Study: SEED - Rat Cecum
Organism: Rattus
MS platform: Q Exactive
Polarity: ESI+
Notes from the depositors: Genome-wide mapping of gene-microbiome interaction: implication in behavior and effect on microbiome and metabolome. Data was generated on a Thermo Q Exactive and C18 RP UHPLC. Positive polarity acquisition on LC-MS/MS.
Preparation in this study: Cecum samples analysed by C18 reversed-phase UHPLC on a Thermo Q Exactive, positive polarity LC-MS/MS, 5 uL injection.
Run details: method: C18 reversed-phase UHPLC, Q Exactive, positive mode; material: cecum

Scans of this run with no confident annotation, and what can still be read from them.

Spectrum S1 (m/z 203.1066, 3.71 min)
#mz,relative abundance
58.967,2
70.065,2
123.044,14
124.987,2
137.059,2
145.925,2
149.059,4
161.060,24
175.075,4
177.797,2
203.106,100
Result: Losses from the precursor: C2H4 to 175.075, C3H6 to 161.060. Fragments with one fitting formula: 123.044 C7H7O2+, 70.065 C4H8N+.

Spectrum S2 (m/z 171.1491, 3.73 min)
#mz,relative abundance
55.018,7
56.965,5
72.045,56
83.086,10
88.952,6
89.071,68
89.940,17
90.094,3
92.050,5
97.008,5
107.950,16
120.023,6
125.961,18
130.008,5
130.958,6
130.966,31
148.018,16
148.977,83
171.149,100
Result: Best ion formula, uncertain: C9H19N2O+.

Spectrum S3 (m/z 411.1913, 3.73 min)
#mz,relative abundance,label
145.028,17,C9H5O2+
147.044,42,C9H7O2+ coumaroyl acylium
165.062,7,
176.048,8,
177.054,100,C10H9O3+ feruloyl acylium
235.144,16,C13H19N2O2+
265.155,17,C14H21N2O3+
351.675,10,
Result: [M+H]+ of C23H26N2O5, probably COc1cc(C=CC(=O)NCCCCNC(=O)C=Cc2ccc(O)cc2)ccc1O. Likely class: Cinnamic acids and derivatives. Estimated probability 0.71.
Ranked candidates for C23H26N2O5 [M+H]+: COc1cc(C=CC(=O)NCCCCNC(=O)C=Cc2ccc(O)cc2)ccc1O, p=0.71; Coumaroyl feruloylputrescine, COc1cc(C=CC(=O)N(CCCCN)C(=O)C=Cc2ccc(O)cc2)ccc1O, p=0.04; not listed, p=0.25

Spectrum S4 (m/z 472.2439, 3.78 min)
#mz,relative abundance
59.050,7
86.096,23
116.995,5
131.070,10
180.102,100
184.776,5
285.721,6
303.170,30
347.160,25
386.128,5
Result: Fragments with one fitting formula: 86.096 C5H12N+, 59.050 C3H7O+. Often a marker: 86.096 (leucine or isoleucine immonium); isomers are possible. Tentative formulas, best first: C25H34N3O6+ (score 0.46, explains 77%).

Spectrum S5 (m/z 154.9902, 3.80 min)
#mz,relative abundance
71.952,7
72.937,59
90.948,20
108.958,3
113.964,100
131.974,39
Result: Reads as inorganic or metal-containing ion. Estimated probability 0.80.

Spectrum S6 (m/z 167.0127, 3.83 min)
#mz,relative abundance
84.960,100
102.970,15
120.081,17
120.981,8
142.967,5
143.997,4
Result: Reads as calcium adduct ion (CaC5H7N2O2+). Estimated probability 0.86.

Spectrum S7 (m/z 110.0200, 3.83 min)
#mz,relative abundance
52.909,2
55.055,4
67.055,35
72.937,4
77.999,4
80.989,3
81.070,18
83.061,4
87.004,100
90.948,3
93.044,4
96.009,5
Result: Reads as magnesium adduct ion (MgC2H4N3O+). A better scan would help confirm this. Estimated probability 0.90.

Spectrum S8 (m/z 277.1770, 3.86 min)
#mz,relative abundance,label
87.058,6,
93.070,9,C7H9+
121.102,7,C9H13+
135.117,10,C10H15+
154.813,7,
253.837,6,
277.177,100,precursor
Result: Best ion formula, uncertain: C15H26NaO3+. Estimated probability 0.66.
Ranked candidates for C15H26O3 [M+Na]+: 3,7-dimethyl-8-(oxan-2-yloxy)octa-2,6-dien-1-ol, CC(=CCO)CCC=C(C)COC1CCCCO1, p=0.09; C=CC(C)(O)CCC=C(C)COC(=O)C(C)CC, p=0.03; not listed, p=0.88
